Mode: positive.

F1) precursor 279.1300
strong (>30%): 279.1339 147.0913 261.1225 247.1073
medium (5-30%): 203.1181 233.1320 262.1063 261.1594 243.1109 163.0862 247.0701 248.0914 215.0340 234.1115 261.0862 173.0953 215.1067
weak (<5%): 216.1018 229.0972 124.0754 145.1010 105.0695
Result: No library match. Formula: undetermined. Fragments with one fitting formula: 124.0754 C7H10NO+, 105.0695 C8H9+. Eluted at 3.1 min.

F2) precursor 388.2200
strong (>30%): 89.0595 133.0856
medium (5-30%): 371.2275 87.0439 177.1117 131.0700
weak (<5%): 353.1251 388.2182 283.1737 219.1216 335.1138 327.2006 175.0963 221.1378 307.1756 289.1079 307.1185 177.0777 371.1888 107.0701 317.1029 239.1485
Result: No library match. Formula: undetermined. Fragments with one fitting formula: 131.0700 C6H11O3+, 89.0595 C4H9O2+, 87.0439 C4H7O2+. Eluted at 3.1 min.

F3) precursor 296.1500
strong (>30%): 296.1489 [C15H22NO5+ precursor]
medium (5-30%): 250.1431 [C14H20NO3+ loss of CH2O2] 165.0907 [C10H13O2+] 149.0958 [C10H13O+] 238.1068 [C12H16NO4+ loss of C3H6O] 208.1327 [C12H18NO2+ loss of C3H4O3] 191.1061 [C12H15O2+] 192.1013 [C11H14NO2+] 278.1017 278.1384 [C15H20NO4+ loss of H2O] 250.1069 [C13H16NO4+ loss of C2H6O] 178.0858 [C10H12NO2+] 105.0696 [C8H9+]
weak (<5%): 132.0803 [C9H10N+] 232.1324 [C14H18NO2+ loss of CH2O2 + H2O] 223.1325 [C13H19O3+ loss of C2H3NO2] 279.1259 278.1743 279.0883 254.1382 [C13H20NO4+ loss of C2H2O] 160.0753 [C10H10NO+] 232.0962 [C13H14NO3+ loss of C2H8O2]
Result: C15H22NO5+; most likely C15H21NO5 as [M+H]+. No structure assigned. Eluted at 3.2 min.

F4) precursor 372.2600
strong (>30%): 103.0387 [C4H7O3+]
medium (5-30%): 89.0595 [C4H9O2+] 133.0856 279.1430 147.0648 [C6H11O4+] 327.2003 [C14H31O8+ loss of C2H7N] 87.0439 [C4H7O2+] 99.0438 [C5H7O2+] 103.0751 [C5H11O2+] 235.1168 309.1559 191.0908 [C8H15O5+] 337.1276 319.1167 177.1120 [C8H17O4+] 131.0701 [C6H11O3+]
weak (<5%): 163.0960 [C7H15O4+] 337.0904 207.1216 273.1112 291.1219 355.1588
Result: C16H38NO8+; most likely C16H34O8 as [M+NH4]+. No structure assigned. Eluted at 3.2 min.
Structure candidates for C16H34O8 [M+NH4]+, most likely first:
0.13 CCOCCOCCOCCOCCOCCOCCOCCO
0.87 other

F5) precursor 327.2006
strong (>30%): 89.0595 [C4H9O2+] 133.0856
medium (5-30%): 177.1118 [C8H17O4+] 327.1996 [C14H31O8+ precursor]
weak (<5%): 87.0439 107.0701 283.1741 310.1270 239.1488 309.1402 309.0983 245.1166 217.0851 291.1247 263.0901 175.0747 203.1057
Result: Tentatively heptaethylene glycol, OCCOCCOCCOCCOCCOCCOCCO or a related isomer (C14H30O8, [M+H]+). Eluted at 3.2 min.
Structure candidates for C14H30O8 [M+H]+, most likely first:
0.14 heptaethylene glycol, OCCOCCOCCOCCOCCOCCOCCO
0.86 other

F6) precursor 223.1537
strong (>30%): 103.0751 [C5H11O2+] 147.1012 [C7H15O3+ loss of C3H8O2]
medium (5-30%): 89.0595 [C4H9O2+] 177.0895 205.0992 205.0460 163.0749 163.1113 135.0801 [C9H11O+ loss of CH12O4] 159.0801 131.0852 107.0853 [C8H11+] 149.0959 121.0645 [C8H9O+] 145.1008 205.1227 159.1164
weak (<5%): 165.1120 [C7H17O4+ loss of C3H6O] 107.0700 [C4H11O3+] 95.0490 [C6H7O+] 133.0856 87.0440 [C4H7O2+]
Result: Tentatively Tetraglyme, COCCOCCOCCOCCOC or a related isomer (C10H22O5, [M+H]+). Eluted at 3.2 min.
Structure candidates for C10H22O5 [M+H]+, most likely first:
0.19 Tetraglyme, COCCOCCOCCOCCOC
0.81 other

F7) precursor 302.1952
strong (>30%): 302.1966 158.1172
medium (5-30%): 267.0861 267.1222 249.1118
weak (<5%): 221.0806 285.0963 239.0910 249.0755 203.1062 285.1328 91.0540 221.1160 231.1007 193.0854 249.1480 151.0751 175.1110 179.0697 203.0701 109.0645 231.1369
Result: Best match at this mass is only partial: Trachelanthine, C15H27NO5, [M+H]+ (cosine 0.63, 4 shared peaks). Formula candidates: C15H28NO5+ (45% of fragment height). Fragments with one fitting formula: 158.1172 C8H16NO2+. Eluted at 3.2 min.

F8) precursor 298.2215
strong (>30%): 103.0387 [C4H7O3+] 195.1222 [C8H19O5+] 117.0543 [C5H9O3+] 89.0595 [C4H9O2+] 87.0439 [C4H7O2+] 133.0856 253.1639 [C11H25O6+ loss of C2H7N] 103.0751 [C5H11O2+]
medium (5-30%): 280.1177 234.1114 262.1076 263.0910 280.0816 280.1538 263.1272 147.0647 [C6H11O4+] 147.1009 [C7H15O3+] 177.1120 252.1213 281.1013 245.1172 235.0958
Result: Tentative composition C13H32NO6+. The call may need more than this one scan. Eluted at 3.2 min.

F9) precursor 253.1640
strong (>30%): 103.0751 [C5H11O2+] 89.0595 [C4H9O2+] 133.0855
medium (5-30%): 147.1012 [C7H15O3+] 235.0929 189.0894 217.0850 207.0981 147.0804 161.0955 175.0748 119.0852 [C9H11+] 193.0839
weak (<5%): 175.1110 105.0696 [C8H9+] 165.0906 [C10H13O2+ loss of CH12O4] 133.1002 235.0570 109.0647 [C7H9O+] 93.0697 [C7H9+] 177.1127 [C8H17O4+ loss of C3H8O2] 235.1459
Result: Tentatively 2,5,8,11,14-Pentaoxahexadecan-16-ol, COCCOCCOCCOCCOCCO or a related isomer (C11H24O6, [M+H]+). Likely class: Organooxygen compounds. Eluted at 3.2 min.
Structure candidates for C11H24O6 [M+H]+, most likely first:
0.21 2,5,8,11,14-Pentaoxahexadecan-16-ol, COCCOCCOCCOCCOCCO
0.79 other

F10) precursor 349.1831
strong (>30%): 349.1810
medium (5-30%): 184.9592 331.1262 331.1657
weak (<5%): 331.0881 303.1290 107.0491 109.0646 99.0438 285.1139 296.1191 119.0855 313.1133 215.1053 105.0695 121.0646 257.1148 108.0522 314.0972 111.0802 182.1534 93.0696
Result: Tentative composition C14H30NaO8+. This ion alone may not settle the call. Eluted at 3.3 min.

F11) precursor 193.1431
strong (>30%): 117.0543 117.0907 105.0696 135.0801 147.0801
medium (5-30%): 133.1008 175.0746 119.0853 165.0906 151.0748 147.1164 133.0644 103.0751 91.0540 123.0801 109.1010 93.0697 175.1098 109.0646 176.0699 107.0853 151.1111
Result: C9H21O4+; most likely C9H20O4 as [M+H]+. No structure assigned. Eluted at 3.3 min.

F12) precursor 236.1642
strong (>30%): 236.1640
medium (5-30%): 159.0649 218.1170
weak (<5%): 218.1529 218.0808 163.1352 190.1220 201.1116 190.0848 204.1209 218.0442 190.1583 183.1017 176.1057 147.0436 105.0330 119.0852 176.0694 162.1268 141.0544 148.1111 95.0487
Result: Tentative composition C14H22NO2+. Eluted at 3.3 min.

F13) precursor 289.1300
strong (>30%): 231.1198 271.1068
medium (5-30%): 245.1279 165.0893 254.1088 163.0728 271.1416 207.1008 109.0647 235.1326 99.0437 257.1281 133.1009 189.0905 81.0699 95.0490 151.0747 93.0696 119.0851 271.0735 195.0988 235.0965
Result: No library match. Formula: undetermined. Fragments with one fitting formula: 119.0851 C9H11+, 109.0647 C7H9O+, 99.0437 C5H7O2+, 95.0490 C6H7O+, 93.0696 C7H9+, 81.0699 C6H9+. Eluted at 3.3 min.

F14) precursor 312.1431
strong (>30%): 312.1422 [C15H22NO6+ precursor] 280.0957 266.1376 [C14H20NO4+ loss of CH2O2] 262.0854 209.1014 [C8H17O6+] 163.0961 [C7H15O4+] 87.0439 [C4H7O2+]
medium (5-30%): 248.1272 [C14H18NO3+ loss of CH2O2 + H2O] 294.1326 [C15H20NO5+ loss of H2O] 103.0387 [C4H7O3+] 161.0955 [C11H13O+] 220.1327 [C13H18NO2+ loss of C2H4O4] 193.1218 [C12H17O2+] 103.0751 [C5H11O2+] 232.0752 95.0853 [C7H11+] 294.0966 276.1230 [C15H18NO4+ loss of 2 H2O] 277.1070 [C15H17O5+ loss of H2O + NH3] 175.1113 [C12H15O+] 133.1008 203.1062 [C13H15O2+]
Result: Tentative composition C15H22NO6+. This scan alone may not settle the call. Eluted at 3.3 min.

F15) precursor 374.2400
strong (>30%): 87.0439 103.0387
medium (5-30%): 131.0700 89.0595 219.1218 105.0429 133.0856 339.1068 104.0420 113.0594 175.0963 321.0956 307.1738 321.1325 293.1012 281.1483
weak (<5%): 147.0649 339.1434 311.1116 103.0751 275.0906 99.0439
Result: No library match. Formula: undetermined. Fragments with one fitting formula: 131.0700 C6H11O3+, 113.0594 C6H9O2+, 103.0387 C4H7O3+, 89.0595 C4H9O2+, 87.0439 C4H7O2+. Eluted at 3.4 min.
